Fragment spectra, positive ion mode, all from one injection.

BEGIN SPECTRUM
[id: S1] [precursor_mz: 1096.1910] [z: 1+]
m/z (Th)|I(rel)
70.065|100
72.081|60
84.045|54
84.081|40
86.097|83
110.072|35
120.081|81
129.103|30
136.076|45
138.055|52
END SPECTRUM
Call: Low-mass fragments fit 138.055 C7H8NO2+, 136.076 C8H10NO+, 129.103 C6H13N2O+, 120.081 C8H10N+, 110.072 C5H8N3+, 86.097 C5H12N+, 84.081 C5H10N+, 84.045 C4H6NO+, 72.081 C4H10N+, 70.065 C4H8N+. Elutes at 4.4 min.

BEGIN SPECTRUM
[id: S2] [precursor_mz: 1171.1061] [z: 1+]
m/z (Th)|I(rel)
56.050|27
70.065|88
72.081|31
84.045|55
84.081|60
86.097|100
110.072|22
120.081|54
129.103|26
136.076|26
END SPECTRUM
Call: Low-mass fragments fit 136.076 C8H10NO+, 129.103 C6H13N2O+, 120.081 C8H10N+, 110.072 C5H8N3+, 86.097 C5H12N+, 84.081 C5H10N+, 84.045 C4H6NO+, 72.081 C4H10N+, 70.065 C4H8N+, 56.050 C3H6N+. Elutes at 3.8 min.

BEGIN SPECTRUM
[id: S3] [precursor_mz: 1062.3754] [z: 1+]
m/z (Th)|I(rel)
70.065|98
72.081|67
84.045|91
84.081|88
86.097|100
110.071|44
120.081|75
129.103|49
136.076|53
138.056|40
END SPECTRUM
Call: Low-mass fragments fit 138.056 C7H8NO2+, 136.076 C8H10NO+, 129.103 C6H13N2O+, 120.081 C8H10N+, 110.071 C5H8N3+, 86.097 C5H12N+, 84.081 C5H10N+, 84.045 C4H6NO+, 72.081 C4H10N+, 70.065 C4H8N+. Elutes at 4.2 min.

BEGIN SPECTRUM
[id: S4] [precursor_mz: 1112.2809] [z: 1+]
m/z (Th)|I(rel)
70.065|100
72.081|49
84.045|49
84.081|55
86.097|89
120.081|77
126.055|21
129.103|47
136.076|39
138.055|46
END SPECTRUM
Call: Low-mass fragments fit 138.055 C7H8NO2+, 136.076 C8H10NO+, 129.103 C6H13N2O+, 126.055 C6H8NO2+, 120.081 C8H10N+, 86.097 C5H12N+, 84.081 C5H10N+, 84.045 C4H6NO+, 72.081 C4H10N+, 70.065 C4H8N+. Elutes at 4.3 min.

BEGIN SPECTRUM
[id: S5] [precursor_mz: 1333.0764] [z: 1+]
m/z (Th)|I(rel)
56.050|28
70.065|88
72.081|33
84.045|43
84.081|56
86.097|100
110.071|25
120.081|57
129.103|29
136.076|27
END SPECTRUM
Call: Low-mass fragments fit 136.076 C8H10NO+, 129.103 C6H13N2O+, 120.081 C8H10N+, 110.071 C5H8N3+, 86.097 C5H12N+, 84.081 C5H10N+, 84.045 C4H6NO+, 72.081 C4H10N+, 70.065 C4H8N+, 56.050 C3H6N+. Elutes at 3.8 min.

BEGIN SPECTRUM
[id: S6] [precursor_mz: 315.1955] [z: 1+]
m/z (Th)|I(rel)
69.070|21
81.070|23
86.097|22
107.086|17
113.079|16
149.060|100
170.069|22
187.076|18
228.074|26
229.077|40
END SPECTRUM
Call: Low-mass fragments fit 107.086 C8H11+, 86.097 C5H12N+, 81.070 C6H9+, 69.070 C5H9+. Elutes at 5.0 min.

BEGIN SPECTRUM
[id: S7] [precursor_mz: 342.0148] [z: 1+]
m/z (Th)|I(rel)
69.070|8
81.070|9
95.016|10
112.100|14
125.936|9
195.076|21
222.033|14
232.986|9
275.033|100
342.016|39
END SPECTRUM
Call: Low-mass fragments fit 81.070 C6H9+, 69.070 C5H9+. Elutes at 4.7 min.

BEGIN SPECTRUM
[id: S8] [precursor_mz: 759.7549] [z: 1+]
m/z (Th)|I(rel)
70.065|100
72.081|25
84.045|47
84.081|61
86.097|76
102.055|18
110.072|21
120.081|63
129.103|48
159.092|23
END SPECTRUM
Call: Low-mass fragments fit 159.092 C10H11N2+, 129.103 C6H13N2O+, 120.081 C8H10N+, 110.072 C5H8N3+, 102.055 C4H8NO2+, 86.097 C5H12N+, 84.081 C5H10N+, 84.045 C4H6NO+, 72.081 C4H10N+, 70.065 C4H8N+. Elutes at 4.3 min.

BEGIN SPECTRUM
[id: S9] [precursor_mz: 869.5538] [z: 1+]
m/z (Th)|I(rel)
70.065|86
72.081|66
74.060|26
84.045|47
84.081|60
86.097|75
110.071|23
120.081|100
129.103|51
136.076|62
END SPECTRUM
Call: Low-mass fragments fit 136.076 C8H10NO+, 129.103 C6H13N2O+, 120.081 C8H10N+, 110.071 C5H8N3+, 86.097 C5H12N+, 84.081 C5H10N+, 84.045 C4H6NO+, 74.060 C3H8NO+, 72.081 C4H10N+, 70.065 C4H8N+. Elutes at 4.4 min.

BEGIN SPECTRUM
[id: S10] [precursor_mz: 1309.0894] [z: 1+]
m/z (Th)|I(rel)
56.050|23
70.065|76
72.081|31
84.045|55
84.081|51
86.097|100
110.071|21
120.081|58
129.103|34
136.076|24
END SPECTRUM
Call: Low-mass fragments fit 136.076 C8H10NO+, 129.103 C6H13N2O+, 120.081 C8H10N+, 110.071 C5H8N3+, 86.097 C5H12N+, 84.081 C5H10N+, 84.045 C4H6NO+, 72.081 C4H10N+, 70.065 C4H8N+, 56.050 C3H6N+. Elutes at 4.0 min.

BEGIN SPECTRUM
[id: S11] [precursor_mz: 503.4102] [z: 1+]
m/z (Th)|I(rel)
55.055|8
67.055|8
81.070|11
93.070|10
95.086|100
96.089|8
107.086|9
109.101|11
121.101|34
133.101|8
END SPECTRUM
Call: Tentative formulas, best first: C32H55O4+, score 0.84. Top candidate: [M+H]+ of C32H54O4. Assuming C32H55O4+: assigned ions: 133.101 C10H13+, 121.101 C9H13+, 109.101 C8H13+, 107.086 C8H11+, 95.086 C7H11+, 93.070 C7H9+, 81.070 C6H9+, 67.055 C5H7+, 55.055 C4H7+. Elutes at 6.5 min.

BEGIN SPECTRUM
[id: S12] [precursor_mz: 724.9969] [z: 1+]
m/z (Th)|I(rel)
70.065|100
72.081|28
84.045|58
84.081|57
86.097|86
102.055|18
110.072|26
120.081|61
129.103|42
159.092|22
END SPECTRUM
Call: Low-mass fragments fit 159.092 C10H11N2+, 129.103 C6H13N2O+, 120.081 C8H10N+, 110.072 C5H8N3+, 102.055 C4H8NO2+, 86.097 C5H12N+, 84.081 C5H10N+, 84.045 C4H6NO+, 72.081 C4H10N+, 70.065 C4H8N+. Elutes at 4.3 min.

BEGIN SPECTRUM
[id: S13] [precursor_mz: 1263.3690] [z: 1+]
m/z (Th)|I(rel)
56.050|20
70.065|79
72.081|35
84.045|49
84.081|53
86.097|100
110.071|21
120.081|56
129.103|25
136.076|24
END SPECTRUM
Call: Low-mass fragments fit 136.076 C8H10NO+, 129.103 C6H13N2O+, 120.081 C8H10N+, 110.071 C5H8N3+, 86.097 C5H12N+, 84.081 C5H10N+, 84.045 C4H6NO+, 72.081 C4H10N+, 70.065 C4H8N+, 56.050 C3H6N+. Elutes at 3.7 min.

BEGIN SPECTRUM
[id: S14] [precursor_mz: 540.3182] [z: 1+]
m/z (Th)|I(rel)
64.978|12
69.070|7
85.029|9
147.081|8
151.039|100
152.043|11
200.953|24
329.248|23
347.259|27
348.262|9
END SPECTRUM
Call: Low-mass fragments fit 85.029 C4H5O2+, 69.070 C5H9+. Elutes at 6.3 min.

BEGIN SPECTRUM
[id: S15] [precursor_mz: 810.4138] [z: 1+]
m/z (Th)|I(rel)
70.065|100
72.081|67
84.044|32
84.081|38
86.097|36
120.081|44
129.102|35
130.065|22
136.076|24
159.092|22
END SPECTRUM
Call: Low-mass fragments fit 159.092 C10H11N2+, 136.076 C8H10NO+, 130.065 C9H8N+, 129.102 C6H13N2O+, 120.081 C8H10N+, 86.097 C5H12N+, 84.081 C5H10N+, 84.044 C4H6NO+, 72.081 C4H10N+, 70.065 C4H8N+. Elutes at 4.0 min.

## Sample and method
Organism or sample type: Homo sapiens
Instrument: Q Exactive
Study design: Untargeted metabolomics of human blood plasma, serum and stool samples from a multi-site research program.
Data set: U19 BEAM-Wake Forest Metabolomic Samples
Keywords: Serum, Plasma, Fecal
Repository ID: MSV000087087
